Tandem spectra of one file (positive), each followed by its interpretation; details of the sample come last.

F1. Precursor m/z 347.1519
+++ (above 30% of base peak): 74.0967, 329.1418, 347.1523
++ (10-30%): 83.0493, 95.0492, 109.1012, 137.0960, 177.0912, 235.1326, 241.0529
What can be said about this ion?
Losses from the precursor: H2O to 329.1418. By mass alone: 137.0960 C9H13O+, 109.1012 C8H13+, 95.0492 C6H7O+, 83.0493 C5H7O+, 74.0967 C4H12N+. Formula: undetermined. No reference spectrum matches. Eluted at 3.5 min.

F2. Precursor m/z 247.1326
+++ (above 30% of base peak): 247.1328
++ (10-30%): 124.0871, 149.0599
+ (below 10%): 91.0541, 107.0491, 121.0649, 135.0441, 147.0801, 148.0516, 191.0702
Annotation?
Ion formula C15H19O3+; adduct and structure open. Eluted at 3.5 min.
Fragment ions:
  247.1328: C15H19O3+ (precursor)
  191.0702: C11H11O3+
  149.0599: C9H9O2+
  148.0516: C9H8O2+•
  147.0801: C10H11O+
  135.0441: C8H7O2+
  121.0649: C8H9O+
  107.0491: C7H7O+
  91.0541: C7H7+

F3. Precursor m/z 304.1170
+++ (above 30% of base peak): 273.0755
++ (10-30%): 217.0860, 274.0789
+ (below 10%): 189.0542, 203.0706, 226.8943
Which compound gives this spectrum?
Best ion formula, uncertain: C16H18NO5+. Eluted at 3.5 min.
Fragment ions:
  273.0755: C15H13O5+
  217.0860: C13H13O3+
  203.0706: C12H11O3+
  189.0542: C11H9O3+

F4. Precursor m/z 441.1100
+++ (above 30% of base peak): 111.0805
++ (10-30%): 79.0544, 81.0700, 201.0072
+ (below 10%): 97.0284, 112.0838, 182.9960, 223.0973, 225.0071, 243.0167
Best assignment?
By mass alone: 111.0805 C7H11O+, 97.0284 C5H5O2+, 81.0700 C6H9+, 79.0544 C6H7+. Formula: undetermined. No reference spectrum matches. Eluted at 3.6 min.

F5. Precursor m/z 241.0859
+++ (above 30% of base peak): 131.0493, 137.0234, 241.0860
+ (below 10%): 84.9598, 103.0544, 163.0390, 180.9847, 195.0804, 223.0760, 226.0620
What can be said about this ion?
Tentatively 7-Hydroxyflavanone, O=C1CC(c2ccccc2)Oc2cc(O)ccc21 or a related isomer (C15H12O3, [M+H]+). Likely class: Flavonoids. Eluted at 3.6 min.
Fragment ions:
  241.0860: C15H13O3+ (precursor)
  226.0620: C14H10O3+•
  223.0760: C15H11O2+
  195.0804: C14H11O+
  163.0390: C9H7O3+
  137.0234: C7H5O3+
  131.0493: C9H7O+
  103.0544: C8H7+
Chance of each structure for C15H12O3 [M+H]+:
  7-Hydroxyflavanone, O=C1CC(c2ccccc2)Oc2cc(O)ccc21 0.28
  6-Hydroxyflavanone, O=C1CC(c2ccccc2)Oc2ccc(O)cc21 0.12
  2',4'-Dihydroxychalcone, O=C(C=Cc1ccccc1)c1ccc(O)cc1O 0.08
  none of these 0.52

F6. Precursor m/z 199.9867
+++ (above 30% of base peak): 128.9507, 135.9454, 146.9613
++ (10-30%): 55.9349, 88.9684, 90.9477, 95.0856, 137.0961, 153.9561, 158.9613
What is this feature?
Likely inorganic or metal-containing ion. Eluted at 3.6 min.

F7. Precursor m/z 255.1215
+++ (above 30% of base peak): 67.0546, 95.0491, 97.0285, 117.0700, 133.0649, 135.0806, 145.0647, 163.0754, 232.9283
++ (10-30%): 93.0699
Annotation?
Best ion formula, uncertain: C13H19O5+. Another ion of the same compound would help confirm this. Eluted at 3.6 min.
Fragment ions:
  163.0754: C10H11O2+
  145.0647: C10H9O+
  135.0806: C9H11O+
  133.0649: C9H9O+
  117.0700: C9H9+
  97.0285: C5H5O2+
  95.0491: C6H7O+
  93.0699: C7H9+
  67.0546: C5H7+

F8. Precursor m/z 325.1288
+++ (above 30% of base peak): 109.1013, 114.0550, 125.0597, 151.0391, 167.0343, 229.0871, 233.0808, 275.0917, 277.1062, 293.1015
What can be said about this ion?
Ion C16H21O7+, likely [M+H]+ of C16H20O7; structure open. Eluted at 3.6 min.
Fragment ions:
  293.1015: C15H17O6+
  277.1062: C15H17O5+
  275.0917: C15H15O5+
  233.0808: C13H13O4+
  229.0871: C14H13O3+
  167.0343: C8H7O4+
  151.0391: C8H7O3+
  125.0597: C7H9O2+
  109.1013: C8H13+

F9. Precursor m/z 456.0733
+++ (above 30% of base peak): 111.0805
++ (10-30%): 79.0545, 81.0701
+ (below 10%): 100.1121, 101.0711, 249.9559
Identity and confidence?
By mass alone: 111.0805 C7H11O+, 101.0711 C4H9N2O+, 100.1121 C6H14N+, 81.0701 C6H9+, 79.0545 C6H7+. Ranked ion formulas (unconfirmed): C14H22N3O10S2+ 0.23. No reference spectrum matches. Eluted at 3.6 min.

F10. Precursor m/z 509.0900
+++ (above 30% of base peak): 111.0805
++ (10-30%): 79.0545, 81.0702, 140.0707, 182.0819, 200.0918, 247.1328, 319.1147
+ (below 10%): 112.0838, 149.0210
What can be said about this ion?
By mass alone: 140.0707 C7H10NO2+, 111.0805 C7H11O+, 81.0702 C6H9+, 79.0545 C6H7+. Formula: undetermined. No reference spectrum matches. Eluted at 3.6 min.

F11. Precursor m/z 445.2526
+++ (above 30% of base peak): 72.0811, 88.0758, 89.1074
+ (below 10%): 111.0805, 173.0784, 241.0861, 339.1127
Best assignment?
By mass alone: 111.0805 C7H11O+, 89.1074 C4H13N2+, 88.0758 C4H10NO+, 72.0811 C4H10N+. Formula: undetermined. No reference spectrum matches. Eluted at 3.6 min.

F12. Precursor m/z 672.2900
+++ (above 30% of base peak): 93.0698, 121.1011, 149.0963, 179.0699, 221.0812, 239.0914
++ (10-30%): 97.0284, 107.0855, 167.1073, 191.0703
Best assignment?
By mass alone: 167.1073 C10H15O2+, 149.0963 C10H13O+, 121.1011 C9H13+, 107.0855 C8H11+, 97.0284 C5H5O2+, 93.0698 C7H9+. Ranked ion formulas (unconfirmed): C35H43N3NaO9+ 0.19. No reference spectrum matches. Eluted at 3.6 min.

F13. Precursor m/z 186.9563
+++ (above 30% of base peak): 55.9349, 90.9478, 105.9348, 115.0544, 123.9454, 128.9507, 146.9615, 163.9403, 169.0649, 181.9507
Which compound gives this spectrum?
Likely inorganic or metal-containing ion. Eluted at 3.7 min.

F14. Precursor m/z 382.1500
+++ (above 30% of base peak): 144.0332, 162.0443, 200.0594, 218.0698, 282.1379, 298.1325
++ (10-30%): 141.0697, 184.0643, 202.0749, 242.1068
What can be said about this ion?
By mass alone: 141.0697 C11H9+. Formula: undetermined. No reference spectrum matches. Eluted at 3.7 min.

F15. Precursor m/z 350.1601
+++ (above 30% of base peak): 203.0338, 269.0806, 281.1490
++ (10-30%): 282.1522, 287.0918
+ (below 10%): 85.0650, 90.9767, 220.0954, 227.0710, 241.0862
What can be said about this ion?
[M+NH4]+ of C18H20O6; best candidate, uncertain: CCOC(C)(C)C(O)COc1c2occc2cc2ccc(=O)oc12. Likely class: Coumarins and derivatives. Eluted at 3.7 min.
Fragment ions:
  287.0918: C16H15O5+
  269.0806: C16H13O4+
  241.0862: C15H13O3+
  203.0338: C11H7O4+
  85.0650: C5H9O+
Chance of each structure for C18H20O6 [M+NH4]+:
  CCOC(C)(C)C(O)COc1c2occc2cc2ccc(=O)oc12 0.53
  none of these 0.47

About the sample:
MS platform: Q-Exactive plus
Study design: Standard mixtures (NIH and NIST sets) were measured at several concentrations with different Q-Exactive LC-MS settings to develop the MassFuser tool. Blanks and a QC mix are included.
Run type: standard
Dose: concentration level 1
Material: NIH standard mixture
Method: MS1 resolution 17K, TOP8
Project: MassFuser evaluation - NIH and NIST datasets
